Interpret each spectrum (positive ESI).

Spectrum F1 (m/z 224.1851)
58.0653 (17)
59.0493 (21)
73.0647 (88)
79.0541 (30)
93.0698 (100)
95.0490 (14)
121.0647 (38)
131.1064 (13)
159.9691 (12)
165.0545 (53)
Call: Fragments: 131.1064 C7H15O2+, 95.0490 C6H7O+, 93.0698 C7H9+, 79.0541 C6H7+, 73.0647 C4H9O+, 59.0493 C3H7O+. Tentative composition C10H26NO4+. Retention 274 s.
Possible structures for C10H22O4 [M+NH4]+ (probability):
  COCC(C)OCC(C)OCC(C)O, p=0.12
  not listed, p=0.88

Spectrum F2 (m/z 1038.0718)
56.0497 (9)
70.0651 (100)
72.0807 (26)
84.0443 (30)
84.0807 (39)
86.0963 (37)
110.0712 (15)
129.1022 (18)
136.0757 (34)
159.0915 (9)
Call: By mass alone: 136.0757 C8H10NO+, 86.0963 C5H12N+, 84.0807 C5H10N+, 84.0443 C4H6NO+, 70.0651 C4H8N+. Commonly read as 136.0757 (tyrosine immonium), 86.0963 (leucine or isoleucine immonium), 84.0807 (lysine or pipecolate immonium), though other structures fit. No formula scored well. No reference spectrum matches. Retention 280 s.

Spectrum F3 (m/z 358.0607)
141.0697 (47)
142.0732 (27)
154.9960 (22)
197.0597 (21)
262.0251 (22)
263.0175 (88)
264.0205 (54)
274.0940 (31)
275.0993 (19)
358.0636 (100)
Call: Reads as metal adduct ion. Retention 273 s.

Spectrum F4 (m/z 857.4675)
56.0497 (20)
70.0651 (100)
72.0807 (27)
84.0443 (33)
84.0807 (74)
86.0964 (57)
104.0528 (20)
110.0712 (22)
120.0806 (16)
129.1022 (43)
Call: By mass alone: 86.0964 C5H12N+, 84.0807 C5H10N+, 84.0443 C4H6NO+, 72.0807 C4H10N+, 70.0651 C4H8N+. Commonly read as 86.0964 (leucine or isoleucine immonium), 84.0807 (lysine or pipecolate immonium), 84.0443 (glutamate or glutamine fragment), though other structures fit. No formula scored well. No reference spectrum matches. Retention 272 s.

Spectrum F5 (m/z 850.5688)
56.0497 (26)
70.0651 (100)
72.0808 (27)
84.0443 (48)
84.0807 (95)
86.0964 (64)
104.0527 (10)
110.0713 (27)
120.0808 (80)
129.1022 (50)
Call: By mass alone: 86.0964 C5H12N+, 84.0807 C5H10N+, 84.0443 C4H6NO+, 72.0808 C4H10N+, 70.0651 C4H8N+. Commonly read as 86.0964 (leucine or isoleucine immonium), 84.0807 (lysine or pipecolate immonium), 84.0443 (glutamate or glutamine fragment), though other structures fit. No formula scored well. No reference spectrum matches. Retention 277 s.

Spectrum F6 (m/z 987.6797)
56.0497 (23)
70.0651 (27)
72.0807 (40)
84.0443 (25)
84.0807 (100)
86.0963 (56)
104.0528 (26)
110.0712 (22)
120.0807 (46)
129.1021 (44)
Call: By mass alone: 86.0963 C5H12N+, 84.0807 C5H10N+, 84.0443 C4H6NO+, 72.0807 C4H10N+, 70.0651 C4H8N+. Commonly read as 86.0963 (leucine or isoleucine immonium), 84.0807 (lysine or pipecolate immonium), 84.0443 (glutamate or glutamine fragment), though other structures fit. No formula scored well. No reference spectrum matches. Retention 281 s.

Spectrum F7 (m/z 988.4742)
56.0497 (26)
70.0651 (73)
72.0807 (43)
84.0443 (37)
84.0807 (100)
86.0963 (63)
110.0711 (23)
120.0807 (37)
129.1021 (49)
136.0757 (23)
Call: By mass alone: 86.0963 C5H12N+, 84.0807 C5H10N+, 84.0443 C4H6NO+, 72.0807 C4H10N+, 70.0651 C4H8N+. Commonly read as 86.0963 (leucine or isoleucine immonium), 84.0807 (lysine or pipecolate immonium), 84.0443 (glutamate or glutamine fragment), though other structures fit. No formula scored well. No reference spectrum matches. Retention 283 s.

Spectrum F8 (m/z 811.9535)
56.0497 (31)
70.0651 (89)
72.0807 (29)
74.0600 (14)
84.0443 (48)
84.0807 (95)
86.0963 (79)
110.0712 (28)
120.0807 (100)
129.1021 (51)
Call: By mass alone: 86.0963 C5H12N+, 84.0807 C5H10N+, 84.0443 C4H6NO+, 70.0651 C4H8N+, 56.0497 C3H6N+. Commonly read as 86.0963 (leucine or isoleucine immonium), 84.0807 (lysine or pipecolate immonium), 84.0443 (glutamate or glutamine fragment), though other structures fit. No formula scored well. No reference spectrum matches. Retention 274 s.

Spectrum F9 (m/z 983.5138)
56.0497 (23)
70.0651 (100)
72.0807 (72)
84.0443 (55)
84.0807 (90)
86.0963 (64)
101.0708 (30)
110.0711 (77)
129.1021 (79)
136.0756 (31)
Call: By mass alone: 110.0711 C5H8N3+, 86.0963 C5H12N+, 84.0807 C5H10N+, 72.0807 C4H10N+, 70.0651 C4H8N+. Commonly read as 110.0711 (histidine immonium), 86.0963 (leucine or isoleucine immonium), 84.0807 (lysine or pipecolate immonium), though other structures fit. No formula scored well. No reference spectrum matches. Retention 270 s.

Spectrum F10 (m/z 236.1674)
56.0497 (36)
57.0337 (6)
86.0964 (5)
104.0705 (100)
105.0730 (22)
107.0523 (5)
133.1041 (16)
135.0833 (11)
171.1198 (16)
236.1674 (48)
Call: Candidate ion formulas, none certain: C11H26NO2S+ 0.78. Top candidate: [M+H]+ of C11H25NO2S. Assuming C11H26NO2S+: assigned ions: 171.1198 C10H19S+, 135.0833 C6H15OS+, 133.1041 C7H17S+, 104.0705 C4H10NO2+, 57.0337 C3H5O+, 56.0497 C3H6N+. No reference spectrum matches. Retention 283 s.

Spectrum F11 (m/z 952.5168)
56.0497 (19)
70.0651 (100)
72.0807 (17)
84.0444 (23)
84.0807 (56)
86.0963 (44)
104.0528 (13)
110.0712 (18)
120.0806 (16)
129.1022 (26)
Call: By mass alone: 86.0963 C5H12N+, 84.0807 C5H10N+, 84.0444 C4H6NO+, 70.0651 C4H8N+, 56.0497 C3H6N+. Commonly read as 86.0963 (leucine or isoleucine immonium), 84.0807 (lysine or pipecolate immonium), 84.0444 (glutamate or glutamine fragment), though other structures fit. No formula scored well. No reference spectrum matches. Retention 275 s.

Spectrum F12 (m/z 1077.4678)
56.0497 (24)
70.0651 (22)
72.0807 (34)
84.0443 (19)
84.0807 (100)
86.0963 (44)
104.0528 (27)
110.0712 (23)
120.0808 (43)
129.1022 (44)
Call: By mass alone: 110.0712 C5H8N3+, 86.0963 C5H12N+, 84.0807 C5H10N+, 72.0807 C4H10N+, 56.0497 C3H6N+. Commonly read as 110.0712 (histidine immonium), 86.0963 (leucine or isoleucine immonium), 84.0807 (lysine or pipecolate immonium), though other structures fit. No formula scored well. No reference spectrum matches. Retention 283 s.

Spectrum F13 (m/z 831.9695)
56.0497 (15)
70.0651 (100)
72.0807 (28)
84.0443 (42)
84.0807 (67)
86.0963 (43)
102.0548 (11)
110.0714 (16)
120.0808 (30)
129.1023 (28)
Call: By mass alone: 86.0963 C5H12N+, 84.0807 C5H10N+, 84.0443 C4H6NO+, 72.0807 C4H10N+, 70.0651 C4H8N+. Commonly read as 86.0963 (leucine or isoleucine immonium), 84.0807 (lysine or pipecolate immonium), 84.0443 (glutamate or glutamine fragment), though other structures fit. No formula scored well. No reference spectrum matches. Retention 278 s.

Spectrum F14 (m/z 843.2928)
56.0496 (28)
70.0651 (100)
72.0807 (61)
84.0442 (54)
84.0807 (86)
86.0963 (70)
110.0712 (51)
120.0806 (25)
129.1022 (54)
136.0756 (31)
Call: By mass alone: 86.0963 C5H12N+, 84.0807 C5H10N+, 84.0442 C4H6NO+, 72.0807 C4H10N+, 70.0651 C4H8N+. Commonly read as 86.0963 (leucine or isoleucine immonium), 84.0807 (lysine or pipecolate immonium), 84.0442 (glutamate or glutamine fragment), though other structures fit. No formula scored well. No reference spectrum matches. Retention 274 s.

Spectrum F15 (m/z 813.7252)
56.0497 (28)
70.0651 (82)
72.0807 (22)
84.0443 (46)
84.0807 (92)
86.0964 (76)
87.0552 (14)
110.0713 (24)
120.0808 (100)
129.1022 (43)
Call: By mass alone: 86.0964 C5H12N+, 84.0807 C5H10N+, 84.0443 C4H6NO+, 70.0651 C4H8N+, 56.0497 C3H6N+. Commonly read as 86.0964 (leucine or isoleucine immonium), 84.0807 (lysine or pipecolate immonium), 84.0443 (glutamate or glutamine fragment), though other structures fit. No formula scored well. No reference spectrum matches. Retention 279 s.

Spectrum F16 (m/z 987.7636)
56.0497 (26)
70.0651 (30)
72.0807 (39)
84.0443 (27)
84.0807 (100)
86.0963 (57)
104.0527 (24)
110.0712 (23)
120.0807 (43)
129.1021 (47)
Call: By mass alone: 86.0963 C5H12N+, 84.0807 C5H10N+, 84.0443 C4H6NO+, 72.0807 C4H10N+, 70.0651 C4H8N+. Commonly read as 86.0963 (leucine or isoleucine immonium), 84.0807 (lysine or pipecolate immonium), 84.0443 (glutamate or glutamine fragment), though other structures fit. No formula scored well. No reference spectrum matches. Retention 282 s.

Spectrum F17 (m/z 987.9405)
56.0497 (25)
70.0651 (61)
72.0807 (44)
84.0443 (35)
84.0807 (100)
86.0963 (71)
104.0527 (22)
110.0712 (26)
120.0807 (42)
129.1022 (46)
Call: By mass alone: 86.0963 C5H12N+, 84.0807 C5H10N+, 84.0443 C4H6NO+, 72.0807 C4H10N+, 70.0651 C4H8N+. Commonly read as 86.0963 (leucine or isoleucine immonium), 84.0807 (lysine or pipecolate immonium), 84.0443 (glutamate or glutamine fragment), though other structures fit. No formula scored well. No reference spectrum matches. Retention 281 s.

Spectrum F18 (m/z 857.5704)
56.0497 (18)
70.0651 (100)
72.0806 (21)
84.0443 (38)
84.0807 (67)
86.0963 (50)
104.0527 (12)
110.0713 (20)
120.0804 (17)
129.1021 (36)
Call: By mass alone: 86.0963 C5H12N+, 84.0807 C5H10N+, 84.0443 C4H6NO+, 72.0806 C4H10N+, 70.0651 C4H8N+. Commonly read as 86.0963 (leucine or isoleucine immonium), 84.0807 (lysine or pipecolate immonium), 84.0443 (glutamate or glutamine fragment), though other structures fit. No formula scored well. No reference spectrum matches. Retention 274 s.

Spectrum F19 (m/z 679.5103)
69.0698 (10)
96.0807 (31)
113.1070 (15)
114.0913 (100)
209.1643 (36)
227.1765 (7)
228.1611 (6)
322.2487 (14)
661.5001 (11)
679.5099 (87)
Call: Losses from the precursor: H2O to 661.5001. Fragment formulas: 209.1643 C12H21N2O+, 114.0913 C6H12NO+. Likely O=C1CCCCCNC(=O)CCCCCNC(=O)CCCCCNC(=O)CCCCCNC(=O)CCCCCNC(=O)CCCCCN1 (C36H66N6O6, [M+H]+). Retention 271 s.
Possible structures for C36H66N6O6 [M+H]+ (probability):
  O=C1CCCCCNC(=O)CCCCCNC(=O)CCCCCNC(=O)CCCCCNC(=O)CCCCCNC(=O)CCCCCN1, p=0.74
  not listed, p=0.26

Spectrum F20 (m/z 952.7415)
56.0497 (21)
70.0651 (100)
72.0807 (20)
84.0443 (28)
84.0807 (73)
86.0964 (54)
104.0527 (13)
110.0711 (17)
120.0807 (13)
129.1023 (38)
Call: By mass alone: 86.0964 C5H12N+, 84.0807 C5H10N+, 84.0443 C4H6NO+, 70.0651 C4H8N+, 56.0497 C3H6N+. Commonly read as 86.0964 (leucine or isoleucine immonium), 84.0807 (lysine or pipecolate immonium), 84.0443 (glutamate or glutamine fragment), though other structures fit. No formula scored well. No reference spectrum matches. Retention 273 s.

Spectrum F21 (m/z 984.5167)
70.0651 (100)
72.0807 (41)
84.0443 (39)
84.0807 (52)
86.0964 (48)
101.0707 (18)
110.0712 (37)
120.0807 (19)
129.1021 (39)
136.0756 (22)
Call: Assigned ions: 86.0964 C5H12N+, 84.0807 C5H10N+, 72.0807 C4H10N+, 70.0651 C4H8N+. Tentatively Adrenorphin, CSCCC(NC(=O)C(Cc1ccccc1)NC(=O)CNC(=O)CNC(=O)C(N)Cc1ccc(O)cc1)C(=O)NC(CCCN=C(N)N)C(=O)NC(CCCN=C(N)N)C(=O)NC(C(N)=O)C(C)C or a related isomer (C44H69N15O9S, [M+H]+). Retention 271 s.
Possible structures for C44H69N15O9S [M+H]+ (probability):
  Adrenorphin, CSCCC(NC(=O)C(Cc1ccccc1)NC(=O)CNC(=O)CNC(=O)C(N)Cc1ccc(O)cc1)C(=O)NC(CCCN=C(N)N)C(=O)NC(CCCN=C(N)N)C(=O)NC(C(N)=O)C(C)C, p=0.67
  not listed, p=0.33

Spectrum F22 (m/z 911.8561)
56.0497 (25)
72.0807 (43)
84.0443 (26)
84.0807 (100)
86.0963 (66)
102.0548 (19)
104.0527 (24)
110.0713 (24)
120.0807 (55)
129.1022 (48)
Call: By mass alone: 86.0963 C5H12N+, 84.0807 C5H10N+, 84.0443 C4H6NO+, 72.0807 C4H10N+, 56.0497 C3H6N+. Commonly read as 86.0963 (leucine or isoleucine immonium), 84.0807 (lysine or pipecolate immonium), 84.0443 (glutamate or glutamine fragment), though other structures fit. No formula scored well. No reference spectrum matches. Retention 281 s.

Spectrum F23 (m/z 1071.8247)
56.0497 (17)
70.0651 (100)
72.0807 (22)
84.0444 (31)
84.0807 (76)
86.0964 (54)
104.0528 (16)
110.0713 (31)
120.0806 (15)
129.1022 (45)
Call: By mass alone: 110.0713 C5H8N3+, 86.0964 C5H12N+, 84.0807 C5H10N+, 84.0444 C4H6NO+, 70.0651 C4H8N+. Commonly read as 110.0713 (histidine immonium), 86.0964 (leucine or isoleucine immonium), 84.0807 (lysine or pipecolate immonium), though other structures fit. No formula scored well. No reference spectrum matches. Retention 269 s.

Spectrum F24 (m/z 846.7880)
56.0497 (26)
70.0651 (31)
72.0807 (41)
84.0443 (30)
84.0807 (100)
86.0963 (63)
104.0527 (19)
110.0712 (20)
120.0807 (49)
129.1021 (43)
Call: By mass alone: 86.0963 C5H12N+, 84.0807 C5H10N+, 84.0443 C4H6NO+, 72.0807 C4H10N+, 70.0651 C4H8N+. Commonly read as 86.0963 (leucine or isoleucine immonium), 84.0807 (lysine or pipecolate immonium), 84.0443 (glutamate or glutamine fragment), though other structures fit. No formula scored well. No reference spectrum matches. Retention 280 s.

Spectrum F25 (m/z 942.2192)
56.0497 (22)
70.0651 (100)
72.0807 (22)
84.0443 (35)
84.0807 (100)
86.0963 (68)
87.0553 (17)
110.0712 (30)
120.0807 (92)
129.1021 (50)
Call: By mass alone: 110.0712 C5H8N3+, 86.0963 C5H12N+, 84.0807 C5H10N+, 84.0443 C4H6NO+, 70.0651 C4H8N+. Commonly read as 110.0712 (histidine immonium), 86.0963 (leucine or isoleucine immonium), 84.0807 (lysine or pipecolate immonium), though other structures fit. No formula scored well. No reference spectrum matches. Retention 279 s.

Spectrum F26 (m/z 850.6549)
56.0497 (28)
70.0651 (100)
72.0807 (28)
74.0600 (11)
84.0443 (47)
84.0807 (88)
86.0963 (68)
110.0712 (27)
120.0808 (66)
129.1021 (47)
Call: By mass alone: 86.0963 C5H12N+, 84.0807 C5H10N+, 84.0443 C4H6NO+, 72.0807 C4H10N+, 70.0651 C4H8N+. Commonly read as 86.0963 (leucine or isoleucine immonium), 84.0807 (lysine or pipecolate immonium), 84.0443 (glutamate or glutamine fragment), though other structures fit. No formula scored well. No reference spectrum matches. Retention 278 s.

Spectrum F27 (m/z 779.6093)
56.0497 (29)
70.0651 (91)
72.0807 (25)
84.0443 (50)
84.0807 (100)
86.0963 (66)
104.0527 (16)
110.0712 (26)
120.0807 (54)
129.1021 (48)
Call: By mass alone: 86.0963 C5H12N+, 84.0807 C5H10N+, 84.0443 C4H6NO+, 70.0651 C4H8N+, 56.0497 C3H6N+. Commonly read as 86.0963 (leucine or isoleucine immonium), 84.0807 (lysine or pipecolate immonium), 84.0443 (glutamate or glutamine fragment), though other structures fit. No formula scored well. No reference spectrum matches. Retention 279 s.

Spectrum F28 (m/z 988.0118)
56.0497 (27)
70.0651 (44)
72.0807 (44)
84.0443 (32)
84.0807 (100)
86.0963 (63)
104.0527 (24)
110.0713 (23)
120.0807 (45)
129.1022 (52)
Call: By mass alone: 86.0963 C5H12N+, 84.0807 C5H10N+, 84.0443 C4H6NO+, 72.0807 C4H10N+, 70.0651 C4H8N+. Commonly read as 86.0963 (leucine or isoleucine immonium), 84.0807 (lysine or pipecolate immonium), 84.0443 (glutamate or glutamine fragment), though other structures fit. No formula scored well. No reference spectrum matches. Retention 283 s.

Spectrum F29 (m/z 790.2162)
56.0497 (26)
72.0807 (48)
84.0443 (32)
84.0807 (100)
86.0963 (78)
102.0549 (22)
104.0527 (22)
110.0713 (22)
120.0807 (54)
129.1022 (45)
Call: By mass alone: 86.0963 C5H12N+, 84.0807 C5H10N+, 84.0443 C4H6NO+, 72.0807 C4H10N+, 56.0497 C3H6N+. Commonly read as 86.0963 (leucine or isoleucine immonium), 84.0807 (lysine or pipecolate immonium), 84.0443 (glutamate or glutamine fragment), though other structures fit. No formula scored well. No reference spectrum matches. Retention 280 s.

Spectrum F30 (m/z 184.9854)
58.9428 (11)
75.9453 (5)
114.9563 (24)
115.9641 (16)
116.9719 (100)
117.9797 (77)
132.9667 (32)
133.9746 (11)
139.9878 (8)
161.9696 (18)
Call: Reads as inorganic or metal-containing ion. Retention 269 s.

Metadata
Organism: Mus musculus
MS platform: Q Exactive
Preparation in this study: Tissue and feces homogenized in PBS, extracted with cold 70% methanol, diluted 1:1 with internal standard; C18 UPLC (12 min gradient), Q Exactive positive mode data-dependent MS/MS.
Material: feces
Extract: 70% methanol
Genotype: Baat knockout
Title: BAAT knockout mouse metabolome
